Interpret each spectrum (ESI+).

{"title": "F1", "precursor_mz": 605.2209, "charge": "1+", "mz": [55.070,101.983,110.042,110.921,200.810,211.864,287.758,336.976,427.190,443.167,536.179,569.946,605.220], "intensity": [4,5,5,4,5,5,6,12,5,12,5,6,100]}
Ion formula probably C28H38NaO13+. Eluted at 4.6 min.

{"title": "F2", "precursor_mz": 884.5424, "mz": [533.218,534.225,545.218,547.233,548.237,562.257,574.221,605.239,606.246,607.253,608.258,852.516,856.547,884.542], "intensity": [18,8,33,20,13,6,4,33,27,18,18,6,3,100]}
Ion formula probably C55H71N4O6+. The selected precursor is its M+1 isotope peak. Estimated probability 0.64. Eluted at 7.7 min.

{"title": "F3", "precursor_mz": 500.3793, "charge": "1+", "mz": [57.034,59.050,115.076,117.091,135.861,165.204,175.133,233.174,255.300,273.925,337.058,337.095,483.350,487.199], "intensity": [7,100,6,66,5,6,29,11,4,5,10,10,6,6], "ann": ["C3H5O+","C3H7O+","C6H11O2+","C6H13O2+","","","C9H19O3+","C12H25O4+","","","","","",""]}
[M+NH4]+ of C24H50O9, probably PPG (8), CC(O)COC(C)COC(C)COC(C)COC(C)COC(C)COC(C)COC(C)CO. Class: Organooxygen compounds. Estimated probability 0.70. Eluted at 6.7 min.
Candidates for C24H50O9 [M+NH4]+, with the chance of each: PPG (8), CC(O)COC(C)COC(C)COC(C)COC(C)COC(C)COC(C)COC(C)CO, p=0.70; CC(O)COC(C)COC(C)COC(C)COCC(C)OCC(C)OCC(C)OCC(C)O, p=0.06; not listed, p=0.24

{"title": "F4", "precursor_mz": 600.2949, "charge": "1+", "mz": [209.154,270.102,275.199,282.152,333.188,337.100,344.139,350.215,368.224,384.170,453.179,453.241,525.261,600.295], "intensity": [5,5,7,8,4,5,4,12,7,23,6,100,7,5], "ann": ["C13H21O2+","","","C15H24NO2S+","C20H29O2S+","","C12H26NO8S+","C20H32NO2S+","","C15H30NO8S+","","C23H37N2O5S+","C26H41N2O7S+ (C2H5NO2 lost)","C28H46N3O9S+ precursor"]}
Ion C28H46N3O9S+, likely [M+H]+ of C28H45N3O9S; structure open. Class: Carboxylic acids and derivatives. Another ion of the same compound would help confirm this. Estimated probability 0.72. Eluted at 6.0 min.

{"title": "F5", "precursor_mz": 418.2802, "charge": "1+", "mz": [68.071,82.867,88.016,104.009,109.101,119.086,121.102,135.117,175.148,179.781,193.159,211.169,337.019,337.058], "intensity": [3,3,3,4,21,13,5,40,25,3,62,100,10,7], "ann": ["","","","","C8H13+","C9H11+","C9H13+","C10H15+","C13H19+","","C13H21O+","C13H23O2+","",""]}
Ion C21H40NO7+, likely [M+NH4]+ of C21H36O7; structure open. Estimated probability 0.86. Eluted at 4.8 min.

{"title": "F6", "precursor_mz": 529.2143, "charge": "1+", "mz": [95.866,232.207,307.129,336.970,350.134,418.197,512.189], "intensity": [5,5,36,9,100,5,47], "ann": ["","C16H26N+","C15H19N2O5+","","C16H20N3O6+","C21H28N3O6+","C22H30N3O11+ (NH3 lost)"]}
Ion C22H33N4O11+, likely [M+NH4]+ of C22H29N3O11; structure open. Estimated probability 0.88. Eluted at 4.4 min.

{"title": "F7", "precursor_mz": 663.2398, "charge": "1+", "mz": [81.034,82.877,121.832,139.932,143.980,177.055,191.081,196.804,307.128,314.848,325.139,336.971,337.013,453.727], "intensity": [6,7,6,6,7,100,47,7,51,6,93,15,13,6], "ann": ["C5H5O+","","","","","C10H9O3+","C10H11N2O2+","","C15H19N2O5+","","C15H21N2O6+","","",""]}
Ion C31H39N2O14+, likely [M+H]+ of C31H38N2O14; structure open. Estimated probability 0.74. Eluted at 4.5 min.

{"title": "F8", "precursor_mz": 459.2226, "charge": "1+", "mz": [85.029,95.086,99.081,109.101,119.086,121.101,127.039,133.101,135.117,137.096,155.106,175.148,193.159,211.169], "intensity": [9,8,38,43,28,11,11,11,88,10,9,43,84,100], "ann": ["C4H5O2+","C7H11+","C6H11O+","C8H13+","C9H11+","C9H13+","C6H7O3+","C10H13+","C10H15+","C9H13O+","C9H15O2+","C13H19+","C13H21O+","C13H23O2+"]}
[M+H]+ of C22H34O10; a weak lead is CC1=CC(=O)CC(C)(C)C1CCC(C)OC1OC(COC(=O)CC(=O)O)C(O)C(O)C1O or something close to it. Class: Fatty Acyls. Estimated probability 0.69. Eluted at 5.1 min.
Candidates for C22H34O10 [M+H]+, with the chance of each: CC1=CC(=O)CC(C)(C)C1CCC(C)OC1OC(COC(=O)CC(=O)O)C(O)C(O)C1O, p=0.69; not listed, p=0.31

{"title": "F9", "precursor_mz": 637.3049, "charge": "1+", "mz": [57.071,83.050,147.117,239.046,295.109,337.023,393.085,469.117,525.180,581.242,637.304], "intensity": [7,3,5,3,2,17,23,10,50,100,26], "ann": ["C4H9+","","C11H15+","","","","C24H13N2O4+","","C29H25N4O6+","C33H33N4O6+ (C4H8 lost)","C37H41N4O6+ precursor"]}
Ion formula probably C37H41N4O6+. A better scan would help confirm this. Estimated probability 0.70. Eluted at 8.1 min.
Candidates for C37H40N4O6 [M+H]+, with the chance of each: C=Cc1c(C)c2cc3nc(c(CC(=O)OC)c4nc(cc5[nH]c(cc1[nH]2)c(C)c5CC)C(C)=C4C(=O)OC)C(=CCC(=O)OC)C3C, p=0.16; not listed, p=0.84

{"title": "F10", "precursor_mz": 461.2384, "charge": "1+", "mz": [85.029,95.086,99.081,105.018,107.086,111.080,121.101,125.096,177.164,195.174,213.185,337.056,337.092,360.147], "intensity": [3,6,9,5,8,3,17,5,100,20,43,7,5,3], "ann": ["","C7H11+","C6H11O+","C3H5O4+","C8H11+","","C9H13+","C8H13O+","C13H21+","C13H23O+","C13H25O2+","","",""]}
Ion C22H37O10+, likely [M+H]+ of C22H36O10; structure open. Estimated probability 0.74. Eluted at 5.0 min.

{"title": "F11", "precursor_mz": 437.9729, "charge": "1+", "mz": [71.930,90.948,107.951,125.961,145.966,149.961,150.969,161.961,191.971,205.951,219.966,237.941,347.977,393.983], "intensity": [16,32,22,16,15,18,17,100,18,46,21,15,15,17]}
Reads as inorganic or metal-containing ion. Estimated probability 0.80. Eluted at 2.3 min.

{"title": "F12", "precursor_mz": 903.5604, "charge": "1+", "mz": [503.244,521.258,537.249,538.258,547.235,564.237,565.243,581.276,606.245,607.255,624.250,625.263,885.553,903.556], "intensity": [18,14,40,45,11,9,50,12,13,26,25,100,11,40], "ann": ["","C32H33N4O3+","C32H33N4O4+","","C33H31N4O4+","C35H34NO6+","C33H33N4O5+","C34H37N4O5+","C35H34N4O6+•","C35H35N4O6+","","C35H37N4O7+","C55H73N4O6+ (H2O lost)","C55H75N4O7+ precursor"]}
[M+H]+ of C55H74N4O7; a weak lead is C=Cc1c(C)c2cc3nc(c4c5nc(cc6[nH]c(cc1[nH]2)c(C)c6CC)C(C)=C5C(=O)OC4(O)C(=O)OC)C(CCC(=O)OCC=C(C)CCCC(C)CCCC(C)CCCC(C)C)C3C or something close to it. Class: Tetrapyrroles and derivatives. Estimated probability 0.61. Eluted at 7.8 min.
Candidates for C55H74N4O7 [M+H]+, with the chance of each: C=Cc1c(C)c2cc3nc(c4c5nc(cc6[nH]c(cc1[nH]2)c(C)c6CC)C(C)=C5C(=O)OC4(O)C(=O)OC)C(CCC(=O)OCC=C(C)CCCC(C)CCCC(C)CCCC(C)C)C3C, p=0.61; not listed, p=0.39

{"title": "F13", "precursor_mz": 635.2123, "charge": "1+", "mz": [123.044,127.039,139.039,163.039,165.055,183.102,193.085,223.096,291.085,327.123,331.119,337.093,343.118,345.133], "intensity": [11,7,14,37,6,100,9,9,6,33,7,13,8,39], "ann": ["C7H7O2+","C6H7O3+","C7H7O3+","C9H7O3+","C9H9O3+","C10H15O3+","C11H13O3+","C12H15O4+","C15H15O6+","C19H19O5+","C18H19O6+","C16H17O8+","C19H19O6+","C19H21O6+"]}
Ion C34H35O12+, likely [M+H]+ of C34H34O12; structure open. A better scan would help confirm this. Estimated probability 0.89. Eluted at 5.1 min.

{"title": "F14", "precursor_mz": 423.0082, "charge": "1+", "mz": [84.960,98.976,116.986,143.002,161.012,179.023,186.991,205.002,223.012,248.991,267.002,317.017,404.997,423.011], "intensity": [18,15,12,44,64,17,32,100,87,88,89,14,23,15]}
Reads as metal adduct ion. Estimated probability 0.62. Eluted at 2.3 min.

{"title": "F15", "precursor_mz": 504.2072, "charge": "1+", "mz": [90.055,109.029,110.848,116.035,184.097,198.947,202.107,211.097,220.118,231.064,262.128,328.138,336.969,364.159], "intensity": [17,8,7,15,26,7,100,8,16,7,18,50,14,12], "ann": ["C3H8NO2+","C6H5O2+","","C4H6NO3+","C9H14NO3+","","C9H16NO4+","C11H15O4+","C9H18NO5+","C13H11O4+","C11H20NO6+","C15H22NO7+","","C15H26NO9+"]}
Ion formula probably C22H34NO12+. Another ion of the same compound would help confirm this. Estimated probability 0.60. Eluted at 3.8 min.

{"title": "F16", "precursor_mz": 901.5458, "charge": "1+", "mz": [517.224,529.222,545.218,547.238,562.219,563.228,573.215,591.221,595.257,605.238,622.240,623.249,873.548,901.543], "intensity": [3,3,20,5,3,54,5,10,4,32,19,100,3,10], "ann": ["","","C33H29N4O4+","","","C33H31N4O5+","C34H29N4O5+","","","C35H33N4O6+","C35H34N4O7+•","C35H35N4O7+","","C55H73N4O7+ precursor"]}
Ion formula probably C55H73N4O7+. Estimated probability 0.64. Eluted at 7.7 min.
Candidates for C55H72N4O7 [M+H]+, with the chance of each: C=CC1=C(C)C2=NC1=CC1=NC(=C(CC)C1=CO)C=c1[nH]c3c(c1C)C(=O)C(O)(C(=O)OC)C=3C1=NC(=C2)C(C)C1CCC(=O)OCC=C(C)CCCC(C)CCCC(C)CCCC(C)C, p=0.50; not listed, p=0.50

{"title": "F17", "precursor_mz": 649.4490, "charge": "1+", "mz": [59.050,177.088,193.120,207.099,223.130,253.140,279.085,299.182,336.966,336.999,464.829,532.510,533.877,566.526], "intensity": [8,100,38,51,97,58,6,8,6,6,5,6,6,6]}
Fragments with one fitting formula: 59.050 C3H7O+. Eluted at 7.4 min.

{"title": "F18", "precursor_mz": 514.3015, "charge": "1+", "mz": [85.029,95.086,119.086,187.148,188.157,207.852,215.108,229.122,243.137,257.155,299.201,317.212,336.981,505.910], "intensity": [6,7,17,47,10,5,6,37,7,5,100,11,10,5], "ann": ["C4H5O2+","C7H11+","C9H11+","C14H19+","C14H20+•","","C14H15O2+","C15H17O2+","C16H19O2+","C17H21O2+","","C20H29O3+","",""]}
Ion C26H44NO9+, likely [M+NH4]+ of C26H40O9; structure open. Estimated probability 0.95. Eluted at 4.7 min.

{"title": "F19", "precursor_mz": 419.1698, "charge": "1+", "mz": [137.060,143.049,163.075,167.070,175.075,193.086,205.086,207.066,221.081,265.107,307.095,329.138,339.119,383.150], "intensity": [52,4,4,100,31,21,7,9,8,6,11,8,8,7], "ann": ["C8H9O2+","","","C9H11O3+","C11H11O2+","C11H13O3+","C12H13O3+","C11H11O4+","C12H13O4+","C14H17O5+","C19H15O4+","C19H21O5+ (C3H6O3 lost)","","C22H23O6+ (2 H2O lost)"]}
Ion C22H27O8+, likely [M+H]+ of C22H26O8; structure open. Class: Furanoid lignans. Estimated probability 0.86. Eluted at 4.2 min.

{"title": "F20", "precursor_mz": 475.1211, "charge": "1+", "mz": [136.968,146.846,151.040,151.110,234.020,335.073,336.941,336.979,337.054,475.120], "intensity": [6,5,7,5,5,100,11,11,7,97], "ann": ["","","C8H7O3+","C8H16NaO+","","C14H16NaO8+","","","","C21H24NaO11+ precursor"]}
Ion formula probably C21H24NaO11+. Estimated probability 0.73. Eluted at 4.3 min.
Candidates for C21H24O11 [M+Na]+, with the chance of each: COc1cc(C(=O)OCC2OC(Oc3ccc(O)cc3OC)C(O)C(O)C2O)ccc1O, p=0.20; COc1cc(C(=O)OC2C(O)C(CO)OC(Oc3ccc(O)cc3OC)C2O)ccc1O, p=0.05; COc1cc(OC2OC(COC(=O)c3ccc(O)c(OC)c3)C(O)C(O)C2O)ccc1O, p=0.04; not listed, p=0.71

{"title": "F21", "precursor_mz": 885.5505, "charge": "1+", "mz": [519.238,547.234,579.259,606.247,607.255,857.557,885.550], "intensity": [2,90,14,24,100,4,15], "ann": ["","C33H31N4O4+","C34H35N4O5+","C35H34N4O6+•","C35H35N4O6+","C54H73N4O5+ (CO lost)","C55H73N4O6+ precursor"]}
[M+H]+ of C55H72N4O6; a weak lead is Pheophytin-b, C=Cc1c(C)c2cc3nc(c4c5[nH]c(cc6nc(cc1[nH]2)C(C=O)=C6CC)c(C)c5C(=O)C4C(=O)OC)C(CCC(=O)OCC=C(C)CCCC(C)CCCC(C)CCCC(C)C)C3C or something close to it. Class: Tetrapyrroles and derivatives. Estimated probability 0.67. Eluted at 8.0 min.
Candidates for C55H72N4O6 [M+H]+, with the chance of each: Pheophytin-b, C=Cc1c(C)c2cc3nc(c4c5[nH]c(cc6nc(cc1[nH]2)C(C=O)=C6CC)c(C)c5C(=O)C4C(=O)OC)C(CCC(=O)OCC=C(C)CCCC(C)CCCC(C)CCCC(C)C)C3C, p=0.67; not listed, p=0.33

{"title": "F22", "precursor_mz": 883.5355, "mz": [545.217,547.233,573.212,575.225,579.258,605.238,606.246,607.254,855.538,883.534], "intensity": [5,76,3,2,10,22,24,100,11,63], "ann": ["C33H29N4O4+","C33H31N4O4+","","","C34H35N4O5+","C35H33N4O6+","C35H34N4O6+•","C35H35N4O6+","C54H71N4O5+ (CO lost)","C55H71N4O6+ precursor"]}
Ion formula probably C55H71N4O6+. Class: Tetrapyrroles and derivatives. Estimated probability 0.67. Eluted at 7.8 min.
Candidates for C55H70N4O6 [M+H]+, with the chance of each: C=Cc1c(C)c2cc3nc(c4c5[nH]c(cc6nc(cc1[nH]2)C(C=O)=C6CC)c(C)c5C(=O)C4C(=O)OC)C(CCC(=O)OCC=C(C)CCCC(C)CCCC(C)CCC=C(C)C)C3C (in silico), p=0.08; C=CC1=C(C)C2=NC1=CC1=NC(=C(CC)C1=CO)C=C1N=C3C(=C1C)C(=O)C(C(=O)OC)C3=C1NC(=C2)C(C)C1CCC(=O)OCC=C(C)CCCC(C)CCCC1(C)CCC1C(C)C, p=0.06; C=CC1=C(C)C2=NC1=CC1=NC(=CC3=NC4=C(C5=NC(=C2)C(C)C5CCC(=O)OCC=C(C)CCCC(C)CCCC(C)CCC=C(C)C)C(O)(C(=O)OC)C(=O)C4=C3C)C(CC)=C1C (in silico), p=0.04; not listed, p=0.82

{"title": "F23", "precursor_mz": 515.2830, "charge": "1+", "mz": [71.095,94.945,108.922,120.044,337.087,353.229,515.282], "intensity": [4,4,4,5,14,100,44], "ann": ["","","","","","C18H34NaO5+","C24H44NaO10+ precursor"]}
Ion formula probably C24H44NaO10+. Estimated probability 0.68. Eluted at 5.4 min.

{"title": "F24", "precursor_mz": 571.4714, "charge": "1+", "mz": [55.055,57.071,67.055,69.071,81.070,83.086,93.070,95.086,97.102,107.086,111.117,121.101,135.117,571.472], "intensity": [16,16,16,29,22,38,21,21,38,15,16,24,15,100], "ann": ["C4H7+","C4H9+","C5H7+","C5H9+","C6H9+","C6H11+","C7H9+","C7H11+","C7H13+","C8H11+","C8H15+","C9H13+","C10H15+","C37H63O4+ precursor"]}
Ion formula probably C37H63O4+. Eluted at 7.8 min.

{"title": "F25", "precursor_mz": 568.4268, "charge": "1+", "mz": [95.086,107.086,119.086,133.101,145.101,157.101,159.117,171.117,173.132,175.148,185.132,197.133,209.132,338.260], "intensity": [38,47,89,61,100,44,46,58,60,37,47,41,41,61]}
Candidate ion formulas, none certain: C38H54N3O+, score 0.11. Fragments with one fitting formula: 173.132 C13H17+, 171.117 C13H15+, 159.117 C12H15+, 157.101 C12H13+, 145.101 C11H13+, 133.101 C10H13+, 119.086 C9H11+, 107.086 C8H11+, 95.086 C7H11+. Eluted at 7.9 min.

{"title": "F26", "precursor_mz": 468.3893, "charge": "1+", "mz": [57.071,71.086,73.065,85.102,89.060,97.101,113.133,117.091,133.086,177.112,257.247,283.174,301.273,451.363], "intensity": [20,19,5,19,100,4,4,5,60,19,6,15,4,19], "ann": ["C4H9+","C5H11+","C4H9O+","C6H13+","","","","C6H13O2+","","","C16H33O2+","C12H27O7+","","C24H51O7+ (NH3 lost)"]}
[M+NH4]+ of C24H50O7; a weak lead is Hexaethylene glycol monododecyl ether, CCCCCCCCCCCCOCCOCCOCCOCCOCCOCCO or something close to it. Class: Organooxygen compounds. Estimated probability 0.57. Eluted at 7.6 min.
Candidates for C24H50O7 [M+NH4]+, with the chance of each: Hexaethylene glycol monododecyl ether, CCCCCCCCCCCCOCCOCCOCCOCCOCCOCCO, p=0.57; not listed, p=0.43

{"title": "F27", "precursor_mz": 442.3375, "charge": "1+", "mz": [57.034,59.050,99.081,115.075,117.091,137.872,175.132,233.174,337.110,356.996,425.311], "intensity": [6,100,3,3,67,3,21,5,7,3,5], "ann": ["C3H5O+","C3H7O+","","","C6H13O2+","","C9H19O3+","C12H25O4+","","","C21H45O8+ (NH3 lost)"]}
[M+NH4]+ of C21H44O8, probably PPG (7), CC(O)COC(C)COC(C)COC(C)COC(C)COC(C)COC(C)CO. Class: Organooxygen compounds. Estimated probability 0.86. Eluted at 6.2 min.
Candidates for C21H44O8 [M+NH4]+, with the chance of each: PPG (7), CC(O)COC(C)COC(C)COC(C)COC(C)COC(C)COC(C)CO, p=0.86; CC(O)COCC(C)OCC(C)OCC(C)OCC(C)OCC(C)OCC(C)O, p=0.03; not listed, p=0.11

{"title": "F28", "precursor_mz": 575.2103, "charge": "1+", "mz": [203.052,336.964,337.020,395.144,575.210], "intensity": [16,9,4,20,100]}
Ion formula probably C27H36NaO12+. Eluted at 4.5 min.

{"title": "F29", "precursor_mz": 739.1867, "charge": "1+", "mz": [75.931,234.187,287.054,297.307,299.055,325.007,336.925,336.959,405.716,425.086,448.372,451.104,461.108,587.138], "intensity": [8,6,22,6,100,6,6,13,6,24,7,12,13,9], "ann": ["","","C15H11O6+","","C16H11O6+","","","","","C22H17O9+","","C24H19O9+","C22H21O11+","C28H27O14+"]}
[M+H]+ of C36H34O17; a weak lead is OCC1OC(OC2C3c4c(O)cc(O)cc4OC2(c2ccc(O)c(O)c2)Oc2cc(O)c4c(c23)OC(c2ccc(O)c(O)c2)C(O)C4)C(O)C(O)C1O or something close to it. Class: Flavonoids. Estimated probability 0.51. Eluted at 4.3 min.
Candidates for C36H34O17 [M+H]+, with the chance of each: OCC1OC(OC2C3c4c(O)cc(O)cc4OC2(c2ccc(O)c(O)c2)Oc2cc(O)c4c(c23)OC(c2ccc(O)c(O)c2)C(O)C4)C(O)C(O)C1O, p=0.13; OCC1OC(Oc2cc(O)c3c(c2)OC2(c4ccc(O)c(O)c4)Oc4cc(O)c5c(c4C3C2O)OC(c2ccc(O)c(O)c2)C(O)C5)C(O)C(O)C1O (in silico), p=0.04; not listed, p=0.83

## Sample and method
Organism: Elettaria cardamomum
MS platform: Orbitrap Fusion
Setting: botanical garden, adult live plants
Material: stem
Project: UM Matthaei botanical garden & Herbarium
Keywords: Plant peptides
